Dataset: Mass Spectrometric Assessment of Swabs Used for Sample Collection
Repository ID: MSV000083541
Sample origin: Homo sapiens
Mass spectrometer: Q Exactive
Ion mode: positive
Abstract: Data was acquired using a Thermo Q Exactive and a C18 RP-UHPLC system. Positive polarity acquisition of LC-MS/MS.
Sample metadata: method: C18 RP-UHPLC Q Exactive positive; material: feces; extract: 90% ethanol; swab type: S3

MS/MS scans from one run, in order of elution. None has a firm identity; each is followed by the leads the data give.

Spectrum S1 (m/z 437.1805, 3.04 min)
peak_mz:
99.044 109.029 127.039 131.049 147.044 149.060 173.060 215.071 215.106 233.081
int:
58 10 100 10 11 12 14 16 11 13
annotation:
[C5H7O2+] [C6H5O2+] [C6H7O3+] [C9H7O+] [C9H7O2+] [C9H9O2+] [C11H9O2+] [C13H11O3+] [C14H15O2+] [C13H13O4+]
Interpretation: Best ion formula, uncertain: C22H29O9+.

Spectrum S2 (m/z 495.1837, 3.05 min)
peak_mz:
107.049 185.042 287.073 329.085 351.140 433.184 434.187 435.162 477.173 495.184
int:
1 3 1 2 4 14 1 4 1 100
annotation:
[C7H7O+] [C6H10NaO5+] [C10H16NaO8+] [C12H18NaO9+] [C16H24NaO7+] [C21H30NaO8+ (loss of CH2O3)] - [C20H28NaO9+ (loss of C2H4O2)] [C22H30NaO10+ (loss of H2O)] [precursor]
Interpretation: [M+Na]+ of C22H32O11; a weak lead is CC(CCc1ccc(O)cc1)OC1OC(COC(=O)CC(C)(O)CC(=O)O)C(O)C(O)C1O or something close to it. Likely class: Saccharolipids.
Possible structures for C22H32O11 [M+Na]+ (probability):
CC(CCc1ccc(O)cc1)OC1OC(COC(=O)CC(C)(O)CC(=O)O)C(O)C(O)C1O 0.21
something else 0.79

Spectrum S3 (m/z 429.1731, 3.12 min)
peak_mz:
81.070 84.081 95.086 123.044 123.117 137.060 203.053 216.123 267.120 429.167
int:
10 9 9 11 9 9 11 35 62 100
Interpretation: Neutral losses: C6H10O5 to 267.120. By mass alone: 123.117 C9H15+, 123.044 C7H7O2+, 95.086 C7H11+, 84.081 C5H10N+, 81.070 C6H9+.

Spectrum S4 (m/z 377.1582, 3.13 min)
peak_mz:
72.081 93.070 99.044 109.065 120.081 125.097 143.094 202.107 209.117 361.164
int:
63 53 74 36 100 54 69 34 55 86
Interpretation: By mass alone: 120.081 C8H10N+, 109.065 C7H9O+, 99.044 C5H7O2+, 93.070 C7H9+, 72.081 C4H10N+. Possible markers: 120.081 (phenylalanine immonium).

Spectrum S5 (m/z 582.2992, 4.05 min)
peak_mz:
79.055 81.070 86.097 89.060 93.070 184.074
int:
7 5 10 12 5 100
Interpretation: Candidate ion formulas, none certain: C26H45N3NaO10+ 0.18. By mass alone: 89.060 C4H9O2+, 86.097 C5H12N+, 79.055 C6H7+.

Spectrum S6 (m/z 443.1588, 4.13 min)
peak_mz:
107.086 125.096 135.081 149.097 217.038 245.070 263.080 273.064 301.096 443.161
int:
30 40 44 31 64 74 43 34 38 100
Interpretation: Candidate ion formulas, none certain: C18H27N4O7S+ 0.10. By mass alone: 149.097 C10H13O+, 135.081 C9H11O+, 107.086 C8H11+.

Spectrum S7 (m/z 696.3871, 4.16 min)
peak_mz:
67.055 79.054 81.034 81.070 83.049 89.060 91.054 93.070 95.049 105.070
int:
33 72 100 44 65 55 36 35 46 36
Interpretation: Candidate ion formulas, none certain: C36H59NO10P+ 0.25. By mass alone: 105.070 C8H9+, 95.049 C6H7O+, 93.070 C7H9+, 91.054 C7H7+, 89.060 C4H9O2+, 83.049 C5H7O+, 81.070 C6H9+, 81.034 C5H5O+, 79.054 C6H7+, 67.055 C5H7+. Possible markers: 91.054 (benzyl or tropylium), 89.060 (polyethylene glycol unit).

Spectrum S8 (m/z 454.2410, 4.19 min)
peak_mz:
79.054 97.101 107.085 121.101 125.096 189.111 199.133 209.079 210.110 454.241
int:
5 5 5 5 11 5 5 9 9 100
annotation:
[C6H7+] [C7H13+] [C8H11+] - - - [C11H19O3+] [C9H14NaO4+] [C9H17NNaO3+] [precursor]
Interpretation: Best ion formula, uncertain: C21H37NNaO8+. Another ion of the same compound would help confirm this.
